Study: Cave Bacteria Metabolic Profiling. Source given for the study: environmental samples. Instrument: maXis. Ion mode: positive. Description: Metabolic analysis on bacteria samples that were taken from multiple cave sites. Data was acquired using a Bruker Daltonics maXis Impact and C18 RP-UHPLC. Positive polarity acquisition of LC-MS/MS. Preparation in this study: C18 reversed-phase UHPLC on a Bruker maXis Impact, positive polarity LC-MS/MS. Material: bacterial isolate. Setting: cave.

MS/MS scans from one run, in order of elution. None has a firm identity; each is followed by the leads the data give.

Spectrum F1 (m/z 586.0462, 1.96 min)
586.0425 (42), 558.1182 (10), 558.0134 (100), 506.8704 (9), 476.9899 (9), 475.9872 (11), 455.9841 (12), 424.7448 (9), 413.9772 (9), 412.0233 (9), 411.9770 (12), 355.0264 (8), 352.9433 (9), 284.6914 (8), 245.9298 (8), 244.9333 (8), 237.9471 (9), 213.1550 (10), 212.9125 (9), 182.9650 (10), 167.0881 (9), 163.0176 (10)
Precursor loses C2H4 to 558.0134. Ranked ion formulas (unconfirmed): C15H23N3NaO16P2+ 0.08. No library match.

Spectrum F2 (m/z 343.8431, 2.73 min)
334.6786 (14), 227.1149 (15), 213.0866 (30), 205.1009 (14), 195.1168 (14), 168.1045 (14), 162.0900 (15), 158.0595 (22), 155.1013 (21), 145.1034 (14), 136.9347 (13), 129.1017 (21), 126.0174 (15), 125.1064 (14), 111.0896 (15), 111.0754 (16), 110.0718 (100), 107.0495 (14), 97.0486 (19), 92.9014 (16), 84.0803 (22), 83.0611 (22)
By mass alone: 84.0803 C5H10N+, 83.0611 C4H7N2+. Possible markers: 84.0803 (lysine or pipecolate immonium). Formula: undetermined. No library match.

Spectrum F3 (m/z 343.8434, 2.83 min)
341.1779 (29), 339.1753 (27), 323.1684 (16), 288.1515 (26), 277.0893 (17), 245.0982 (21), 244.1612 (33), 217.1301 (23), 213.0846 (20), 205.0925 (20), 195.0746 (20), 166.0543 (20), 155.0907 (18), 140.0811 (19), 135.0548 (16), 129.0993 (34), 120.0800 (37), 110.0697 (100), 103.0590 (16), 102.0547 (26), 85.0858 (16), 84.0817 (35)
By mass alone: 102.0547 C4H8NO2+, 84.0817 C5H10N+. Possible markers: 84.0817 (lysine or pipecolate immonium). Formula: undetermined. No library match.

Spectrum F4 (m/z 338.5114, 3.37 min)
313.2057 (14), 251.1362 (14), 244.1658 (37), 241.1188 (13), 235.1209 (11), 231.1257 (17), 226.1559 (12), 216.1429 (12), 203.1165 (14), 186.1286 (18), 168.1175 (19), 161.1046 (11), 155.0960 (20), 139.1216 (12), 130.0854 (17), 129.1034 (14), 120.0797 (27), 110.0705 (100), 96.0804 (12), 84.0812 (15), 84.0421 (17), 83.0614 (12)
By mass alone: 84.0812 C5H10N+, 83.0614 C4H7N2+. Possible markers: 84.0812 (lysine or pipecolate immonium). Formula: undetermined. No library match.

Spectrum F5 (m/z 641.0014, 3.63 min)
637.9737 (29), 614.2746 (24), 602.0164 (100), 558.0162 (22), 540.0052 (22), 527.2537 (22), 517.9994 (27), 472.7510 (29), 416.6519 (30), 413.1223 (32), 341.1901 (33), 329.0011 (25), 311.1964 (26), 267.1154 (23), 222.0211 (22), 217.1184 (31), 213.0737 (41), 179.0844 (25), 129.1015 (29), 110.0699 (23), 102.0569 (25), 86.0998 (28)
By mass alone: 102.0569 C4H8NO2+. Formula: undetermined. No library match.

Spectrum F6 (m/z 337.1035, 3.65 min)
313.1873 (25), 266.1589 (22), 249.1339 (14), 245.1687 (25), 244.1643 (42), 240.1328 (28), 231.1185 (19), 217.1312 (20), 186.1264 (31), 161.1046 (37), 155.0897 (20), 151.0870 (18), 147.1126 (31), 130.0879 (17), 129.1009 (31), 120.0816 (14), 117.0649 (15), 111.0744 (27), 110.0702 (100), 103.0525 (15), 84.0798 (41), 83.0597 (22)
By mass alone: 84.0798 C5H10N+. Possible markers: 84.0798 (lysine or pipecolate immonium). Formula: undetermined. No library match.

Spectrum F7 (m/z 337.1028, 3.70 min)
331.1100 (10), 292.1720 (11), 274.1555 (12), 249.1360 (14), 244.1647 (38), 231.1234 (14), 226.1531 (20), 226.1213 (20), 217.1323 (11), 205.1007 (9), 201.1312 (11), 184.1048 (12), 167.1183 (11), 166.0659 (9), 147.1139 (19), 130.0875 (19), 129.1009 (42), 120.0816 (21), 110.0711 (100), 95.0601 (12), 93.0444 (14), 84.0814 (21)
By mass alone: 84.0814 C5H10N+. Possible markers: 84.0814 (lysine or pipecolate immonium). Formula: undetermined. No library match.

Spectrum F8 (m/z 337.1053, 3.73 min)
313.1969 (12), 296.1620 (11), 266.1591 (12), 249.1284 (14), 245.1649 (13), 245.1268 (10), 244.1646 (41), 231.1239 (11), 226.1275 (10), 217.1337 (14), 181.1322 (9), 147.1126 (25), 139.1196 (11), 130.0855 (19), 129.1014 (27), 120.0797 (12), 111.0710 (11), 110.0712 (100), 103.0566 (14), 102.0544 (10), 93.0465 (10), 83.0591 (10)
By mass alone: 102.0544 C4H8NO2+. Formula: undetermined. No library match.

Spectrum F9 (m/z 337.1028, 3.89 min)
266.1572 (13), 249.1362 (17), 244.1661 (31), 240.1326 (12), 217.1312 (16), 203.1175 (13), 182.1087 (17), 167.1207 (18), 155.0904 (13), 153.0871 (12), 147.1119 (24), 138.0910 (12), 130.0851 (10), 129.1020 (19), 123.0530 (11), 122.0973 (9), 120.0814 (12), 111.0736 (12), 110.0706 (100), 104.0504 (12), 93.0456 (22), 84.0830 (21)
By mass alone: 122.0973 C8H12N+. Formula: undetermined. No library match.

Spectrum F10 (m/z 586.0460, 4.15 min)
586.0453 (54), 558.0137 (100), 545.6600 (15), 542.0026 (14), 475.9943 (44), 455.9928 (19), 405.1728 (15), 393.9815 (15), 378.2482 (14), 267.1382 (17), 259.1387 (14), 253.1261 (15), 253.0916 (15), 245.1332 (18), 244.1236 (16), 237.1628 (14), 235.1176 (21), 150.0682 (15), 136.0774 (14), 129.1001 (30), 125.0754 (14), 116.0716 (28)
Precursor loses C2H4 to 558.0137. By mass alone: 116.0716 C5H10NO2+. Formula: undetermined. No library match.

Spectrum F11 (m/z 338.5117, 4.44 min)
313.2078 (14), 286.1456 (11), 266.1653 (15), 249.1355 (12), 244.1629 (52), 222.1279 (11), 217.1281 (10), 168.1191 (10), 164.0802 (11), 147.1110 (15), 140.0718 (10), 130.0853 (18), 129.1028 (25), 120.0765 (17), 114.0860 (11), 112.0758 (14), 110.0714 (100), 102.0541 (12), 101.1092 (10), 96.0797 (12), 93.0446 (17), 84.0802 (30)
By mass alone: 102.0541 C4H8NO2+, 101.1092 C5H13N2+, 84.0802 C5H10N+. Possible markers: 84.0802 (lysine or pipecolate immonium). Formula: undetermined. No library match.

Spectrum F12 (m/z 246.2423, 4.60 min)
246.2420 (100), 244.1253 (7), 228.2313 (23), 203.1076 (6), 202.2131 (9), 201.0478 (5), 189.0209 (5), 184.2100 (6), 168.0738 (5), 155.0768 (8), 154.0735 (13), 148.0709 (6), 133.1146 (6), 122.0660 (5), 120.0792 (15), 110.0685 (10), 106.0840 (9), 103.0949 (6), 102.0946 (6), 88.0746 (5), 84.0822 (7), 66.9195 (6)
Best ion formula, uncertain: C14H32NO2+.

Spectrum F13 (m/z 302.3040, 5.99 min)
302.3050 (100, C18H40NO2+ precursor), 285.3031 (8), 284.2936 (28, C18H38NO+ (loss of H2O)), 283.9633 (2), 258.2769 (5, C16H36NO+ (loss of C2H4O)), 257.1684 (2), 255.1641 (2), 240.2675 (4, C16H34N+ (loss of C2H6O2)), 201.1042 (2), 189.1576 (2), 171.1232 (2), 167.1116 (2), 159.1178 (2), 149.8565 (2), 136.9372 (2), 119.0846 (3), 116.9769 (2), 113.0567 (2), 106.0855 (6, C4H12NO2+), 89.0774 (2), 88.0756 (4, C4H10NO+), 83.9055 (2)
Best ion formula, uncertain: C18H40NO2+. (p = 0.87)

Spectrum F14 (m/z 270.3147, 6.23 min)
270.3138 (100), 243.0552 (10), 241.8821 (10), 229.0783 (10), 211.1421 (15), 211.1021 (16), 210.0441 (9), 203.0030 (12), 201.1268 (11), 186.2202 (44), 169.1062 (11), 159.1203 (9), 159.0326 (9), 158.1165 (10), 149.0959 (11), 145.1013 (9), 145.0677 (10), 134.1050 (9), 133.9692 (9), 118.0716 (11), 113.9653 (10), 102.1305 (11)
Best ion formula, uncertain: C18H40N+.

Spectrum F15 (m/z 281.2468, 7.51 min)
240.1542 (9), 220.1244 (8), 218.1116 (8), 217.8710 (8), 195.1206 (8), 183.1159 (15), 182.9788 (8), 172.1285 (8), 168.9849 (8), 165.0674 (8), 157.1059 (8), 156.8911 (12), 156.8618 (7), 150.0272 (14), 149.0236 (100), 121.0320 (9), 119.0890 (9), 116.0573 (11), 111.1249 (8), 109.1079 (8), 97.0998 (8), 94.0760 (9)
Best ion formula, uncertain: C18H33O2+. This scan alone may not settle the call. Much of the strong signal is not assigned to this ion.

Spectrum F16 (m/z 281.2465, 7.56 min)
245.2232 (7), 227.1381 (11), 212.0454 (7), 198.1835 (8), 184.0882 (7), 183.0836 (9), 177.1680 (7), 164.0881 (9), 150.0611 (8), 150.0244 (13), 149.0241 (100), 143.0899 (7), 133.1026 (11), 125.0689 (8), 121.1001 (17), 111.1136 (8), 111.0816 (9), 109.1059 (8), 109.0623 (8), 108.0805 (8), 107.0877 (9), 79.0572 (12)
Best ion formula, uncertain: C18H33O2+. This scan alone may not settle the call. Much of the strong signal is not assigned to this ion.

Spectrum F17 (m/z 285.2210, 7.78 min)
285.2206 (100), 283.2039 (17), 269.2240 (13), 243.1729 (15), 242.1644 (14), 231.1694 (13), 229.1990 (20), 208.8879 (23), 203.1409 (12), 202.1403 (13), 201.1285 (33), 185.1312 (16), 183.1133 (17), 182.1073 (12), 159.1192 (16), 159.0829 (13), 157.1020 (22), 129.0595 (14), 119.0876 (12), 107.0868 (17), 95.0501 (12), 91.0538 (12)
Best ion formula, uncertain: C20H29O+.

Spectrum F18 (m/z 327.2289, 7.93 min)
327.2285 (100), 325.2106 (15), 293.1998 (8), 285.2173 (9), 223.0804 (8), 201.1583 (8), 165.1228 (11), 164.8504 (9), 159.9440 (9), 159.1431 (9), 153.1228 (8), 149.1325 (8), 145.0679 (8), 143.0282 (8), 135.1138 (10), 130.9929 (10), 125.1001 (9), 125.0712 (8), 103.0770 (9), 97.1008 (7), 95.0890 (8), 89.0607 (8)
Composition C20H32NaO2+; not identified further. This ion alone may not settle the call.

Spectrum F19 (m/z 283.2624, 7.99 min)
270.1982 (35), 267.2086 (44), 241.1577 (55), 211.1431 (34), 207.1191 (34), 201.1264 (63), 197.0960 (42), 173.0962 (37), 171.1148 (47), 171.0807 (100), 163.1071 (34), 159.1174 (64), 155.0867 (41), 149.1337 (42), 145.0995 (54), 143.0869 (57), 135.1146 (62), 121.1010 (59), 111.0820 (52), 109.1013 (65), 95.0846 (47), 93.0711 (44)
Composition C18H35O2+; not identified further. This scan alone may not settle the call. Much of the strong signal is not assigned to this ion.

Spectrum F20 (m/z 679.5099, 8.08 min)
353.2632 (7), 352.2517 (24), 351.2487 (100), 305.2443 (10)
Best ion formula, uncertain: C36H73NO8P+. The selected precursor is its M+1 isotope peak. (p = 0.54)

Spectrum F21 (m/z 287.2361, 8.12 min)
287.2336 (100), 285.2193 (66), 227.1797 (20, C17H23+ (loss of C3H8O)), 213.1638 (17, C16H21+ (loss of C4H10O)), 211.1460 (18), 199.1498 (19, C15H19+ (loss of C5H12O)), 189.1251 (16), 175.1444 (20), 175.1179 (18), 173.1301 (16), 161.0974 (29, C11H13O+), 159.1141 (16), 145.1030 (20, C11H13+), 143.0851 (16, C11H11+), 135.1185 (17, C10H15+), 133.1019 (26, C10H13+), 131.0848 (17, C10H11+), 121.0996 (23, C9H13+), 109.0623 (17), 107.0875 (18, C8H11+), 97.1018 (17, C7H13+), 91.0524 (20)
Composition C20H31O+; not identified further. (p = 0.99)

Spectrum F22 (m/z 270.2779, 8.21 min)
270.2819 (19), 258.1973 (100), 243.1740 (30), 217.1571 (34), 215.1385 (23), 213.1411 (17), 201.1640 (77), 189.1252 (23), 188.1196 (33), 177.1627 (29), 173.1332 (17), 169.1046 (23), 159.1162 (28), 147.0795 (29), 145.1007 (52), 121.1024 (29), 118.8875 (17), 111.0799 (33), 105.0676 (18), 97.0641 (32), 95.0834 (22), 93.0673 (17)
Best ion formula, uncertain: C17H36NO+. This scan alone may not settle the call. Much of the strong signal is not assigned to this ion.
